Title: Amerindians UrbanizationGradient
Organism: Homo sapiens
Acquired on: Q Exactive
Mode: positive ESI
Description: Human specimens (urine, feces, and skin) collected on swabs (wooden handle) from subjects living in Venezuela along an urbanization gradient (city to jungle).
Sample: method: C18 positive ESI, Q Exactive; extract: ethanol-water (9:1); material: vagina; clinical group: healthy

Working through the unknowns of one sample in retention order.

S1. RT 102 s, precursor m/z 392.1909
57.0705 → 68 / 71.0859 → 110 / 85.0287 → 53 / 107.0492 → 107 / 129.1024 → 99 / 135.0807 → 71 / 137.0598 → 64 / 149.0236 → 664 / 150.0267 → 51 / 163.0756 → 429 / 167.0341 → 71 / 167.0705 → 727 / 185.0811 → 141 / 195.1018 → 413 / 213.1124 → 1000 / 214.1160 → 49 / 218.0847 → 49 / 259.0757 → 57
Fragments: 213.1124 C11H17O4+, 195.1018 C11H15O3+, 185.0811 C9H13O4+, 167.0705 C9H11O3+, 163.0756 C10H11O2+, 149.0236 C8H5O3+. [M+NH4]+ of C17H26O9; a weak lead is Dihydrosyringin, COc1cc(CCCO)cc(OC)c1OC1OC(CO)C(O)C(O)C1O or something close to it. Likely class: Organooxygen compounds.
Structure candidates for C17H26O9 [M+NH4]+, most likely first: 0.61 Dihydrosyringin, COc1cc(CCCO)cc(OC)c1OC1OC(CO)C(O)C(O)C1O | 0.39 not listed

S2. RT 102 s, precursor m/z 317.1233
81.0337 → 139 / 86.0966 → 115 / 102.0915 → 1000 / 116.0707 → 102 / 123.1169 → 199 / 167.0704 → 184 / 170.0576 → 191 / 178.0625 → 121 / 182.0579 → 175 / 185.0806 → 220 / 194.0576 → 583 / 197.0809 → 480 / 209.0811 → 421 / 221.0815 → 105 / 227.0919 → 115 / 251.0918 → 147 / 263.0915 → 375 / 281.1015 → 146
Precursor loses 2 H2O to 281.1015, 3 H2O to 263.0915, C5H8O4 to 185.0806. Low-mass fragments fit 123.1169 C9H15+, 116.0707 C5H10NO2+, 86.0966 C5H12N+, 81.0337 C5H5O+. No confident formula. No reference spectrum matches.

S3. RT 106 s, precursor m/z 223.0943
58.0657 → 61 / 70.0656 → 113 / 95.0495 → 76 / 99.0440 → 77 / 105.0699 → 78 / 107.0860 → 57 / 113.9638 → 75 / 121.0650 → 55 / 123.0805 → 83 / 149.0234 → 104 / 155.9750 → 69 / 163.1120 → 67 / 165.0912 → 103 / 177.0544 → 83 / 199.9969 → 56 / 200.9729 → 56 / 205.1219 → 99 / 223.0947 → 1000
Low-mass fragments fit 107.0860 C8H11+, 95.0495 C6H7O+, 70.0656 C4H8N+, 58.0657 C3H8N+. Often a marker: 70.0656 (proline immonium); isomers are possible. No confident formula. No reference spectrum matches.

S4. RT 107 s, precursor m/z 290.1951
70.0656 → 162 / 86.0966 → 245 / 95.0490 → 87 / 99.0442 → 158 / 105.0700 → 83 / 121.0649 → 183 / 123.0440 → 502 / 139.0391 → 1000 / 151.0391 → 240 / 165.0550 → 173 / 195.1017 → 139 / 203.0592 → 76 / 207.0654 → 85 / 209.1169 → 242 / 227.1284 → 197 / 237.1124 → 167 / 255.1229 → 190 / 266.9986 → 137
Ion formula probably C14H28NO5+. This scan alone may not settle the call.

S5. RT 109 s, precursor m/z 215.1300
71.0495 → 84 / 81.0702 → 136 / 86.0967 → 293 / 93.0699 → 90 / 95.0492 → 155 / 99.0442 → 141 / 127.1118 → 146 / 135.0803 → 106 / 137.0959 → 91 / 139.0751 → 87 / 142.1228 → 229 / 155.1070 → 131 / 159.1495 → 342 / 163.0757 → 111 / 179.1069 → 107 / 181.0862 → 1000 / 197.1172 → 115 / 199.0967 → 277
Low-mass fragments fit 155.1070 C9H15O2+, 93.0699 C7H9+, 86.0967 C5H12N+, 81.0702 C6H9+, 71.0495 C4H7O+. Often a marker: 86.0967 (leucine or isoleucine immonium); isomers are possible. No confident formula. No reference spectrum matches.

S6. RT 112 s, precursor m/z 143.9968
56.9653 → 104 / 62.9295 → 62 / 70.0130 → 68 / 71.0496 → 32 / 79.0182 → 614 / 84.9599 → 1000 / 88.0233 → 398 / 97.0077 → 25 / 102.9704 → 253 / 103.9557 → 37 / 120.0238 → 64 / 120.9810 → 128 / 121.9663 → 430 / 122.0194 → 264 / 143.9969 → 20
Likely inorganic or metal-containing ion. This scan alone may not settle the call.

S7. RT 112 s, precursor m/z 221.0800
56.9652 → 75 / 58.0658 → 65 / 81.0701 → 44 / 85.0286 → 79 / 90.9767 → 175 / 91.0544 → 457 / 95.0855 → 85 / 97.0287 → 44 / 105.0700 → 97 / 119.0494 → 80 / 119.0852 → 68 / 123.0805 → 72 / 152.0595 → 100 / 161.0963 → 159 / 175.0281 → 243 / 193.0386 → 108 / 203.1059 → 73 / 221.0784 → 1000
Low-mass fragments fit 119.0852 C9H11+, 105.0700 C8H9+, 95.0855 C7H11+, 91.0544 C7H7+, 85.0286 C4H5O2+. Often a marker: 91.0544 (benzyl or tropylium); isomers are possible. No confident formula. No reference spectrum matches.

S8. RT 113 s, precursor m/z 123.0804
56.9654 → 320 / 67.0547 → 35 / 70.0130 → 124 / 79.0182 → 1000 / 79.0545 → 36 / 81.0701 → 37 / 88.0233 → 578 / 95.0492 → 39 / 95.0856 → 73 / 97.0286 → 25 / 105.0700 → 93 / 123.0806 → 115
Likely formula C8H10O ([M+H]+, ion C8H11O+).

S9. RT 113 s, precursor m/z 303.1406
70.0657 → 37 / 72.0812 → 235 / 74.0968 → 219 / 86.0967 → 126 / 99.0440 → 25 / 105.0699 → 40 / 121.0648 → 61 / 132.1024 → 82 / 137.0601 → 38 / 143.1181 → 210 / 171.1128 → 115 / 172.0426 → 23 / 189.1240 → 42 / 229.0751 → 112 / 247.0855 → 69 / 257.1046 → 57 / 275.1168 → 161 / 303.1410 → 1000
Low-mass fragments fit 105.0699 C8H9+, 86.0967 C5H12N+, 74.0968 C4H12N+, 72.0812 C4H10N+, 70.0657 C4H8N+. Often a marker: 86.0967 (leucine or isoleucine immonium), 70.0657 (proline immonium); isomers are possible. No confident formula. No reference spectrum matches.

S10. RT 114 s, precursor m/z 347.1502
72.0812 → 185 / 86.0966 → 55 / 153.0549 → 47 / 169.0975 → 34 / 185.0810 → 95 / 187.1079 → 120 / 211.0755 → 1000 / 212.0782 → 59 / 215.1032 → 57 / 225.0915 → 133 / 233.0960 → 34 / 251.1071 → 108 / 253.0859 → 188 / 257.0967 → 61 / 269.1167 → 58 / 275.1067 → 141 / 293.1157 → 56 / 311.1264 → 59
Likely formula C19H22O6 ([M+H]+, ion C19H23O6+).
Structure candidates for C19H22O6 [M+H]+, most likely first: 0.20 Oc1ccc2cc1-c1cc(ccc1O)CC(O)C(O)CC(O)C(O)C2 | 0.04 Oc1ccc2cc1-c1cc(ccc1O)CC(O)C(O)C(O)CC(O)C2 | 0.76 not listed

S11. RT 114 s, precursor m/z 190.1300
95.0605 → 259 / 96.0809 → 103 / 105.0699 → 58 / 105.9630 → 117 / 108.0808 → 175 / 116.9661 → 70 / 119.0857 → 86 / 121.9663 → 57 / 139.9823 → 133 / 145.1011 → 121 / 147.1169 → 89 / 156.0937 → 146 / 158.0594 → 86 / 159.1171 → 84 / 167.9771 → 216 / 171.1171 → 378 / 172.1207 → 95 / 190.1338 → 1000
Low-mass fragments fit 108.0808 C7H10N+, 96.0809 C6H10N+, 95.0605 C5H7N2+. No confident formula. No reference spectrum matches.

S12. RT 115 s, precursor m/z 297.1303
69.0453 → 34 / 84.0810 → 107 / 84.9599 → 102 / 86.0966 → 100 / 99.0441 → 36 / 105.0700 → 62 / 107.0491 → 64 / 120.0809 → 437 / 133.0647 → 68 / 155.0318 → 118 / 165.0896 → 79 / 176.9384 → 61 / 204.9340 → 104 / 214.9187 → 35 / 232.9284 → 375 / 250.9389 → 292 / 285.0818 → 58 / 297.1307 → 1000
Low-mass fragments fit 105.0700 C8H9+, 86.0966 C5H12N+, 84.0810 C5H10N+, 69.0453 C3H5N2+. Often a marker: 86.0966 (leucine or isoleucine immonium), 84.0810 (lysine or pipecolate immonium); isomers are possible. No confident formula. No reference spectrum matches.

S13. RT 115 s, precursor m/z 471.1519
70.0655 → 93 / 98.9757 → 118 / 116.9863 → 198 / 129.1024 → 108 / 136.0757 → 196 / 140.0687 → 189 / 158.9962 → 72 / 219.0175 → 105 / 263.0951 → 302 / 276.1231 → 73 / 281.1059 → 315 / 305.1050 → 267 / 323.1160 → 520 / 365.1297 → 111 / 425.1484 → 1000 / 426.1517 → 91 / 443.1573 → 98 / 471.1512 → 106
Precursor loses CH2O2 to 425.1484. Low-mass fragments fit 70.0655 C4H8N+. No confident formula. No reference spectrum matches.

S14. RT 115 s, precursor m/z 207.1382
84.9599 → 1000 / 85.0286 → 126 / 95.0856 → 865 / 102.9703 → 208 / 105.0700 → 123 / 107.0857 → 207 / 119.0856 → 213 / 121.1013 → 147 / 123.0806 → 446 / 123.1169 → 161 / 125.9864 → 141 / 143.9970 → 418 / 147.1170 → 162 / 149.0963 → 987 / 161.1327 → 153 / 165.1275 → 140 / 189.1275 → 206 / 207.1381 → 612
Precursor loses H2O to 189.1275, C2H2O to 165.1275, CH2O2 to 161.1327, C2H4O2 to 147.1170. Assigned ions: 149.0963 C10H13O+, 123.0806 C8H11O+, 119.0856 C9H11+, 95.0856 C7H11+. Composition C13H19O2+; not identified further.

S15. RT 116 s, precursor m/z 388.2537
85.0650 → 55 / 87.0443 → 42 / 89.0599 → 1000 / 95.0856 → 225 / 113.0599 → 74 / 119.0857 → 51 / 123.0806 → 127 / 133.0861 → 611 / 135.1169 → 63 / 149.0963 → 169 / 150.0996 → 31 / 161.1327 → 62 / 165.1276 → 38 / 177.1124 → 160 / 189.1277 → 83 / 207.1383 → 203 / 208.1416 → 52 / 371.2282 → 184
Precursor loses NH3 to 371.2282. Tentatively Octaethylene glycol, OCCOCCOCCOCCOCCOCCOCCOCCO (C16H34O9, [M+NH4]+).
Structure candidates for C16H34O9 [M+NH4]+, most likely first: 0.67 Octaethylene glycol, OCCOCCOCCOCCOCCOCCOCCOCCO | 0.33 not listed
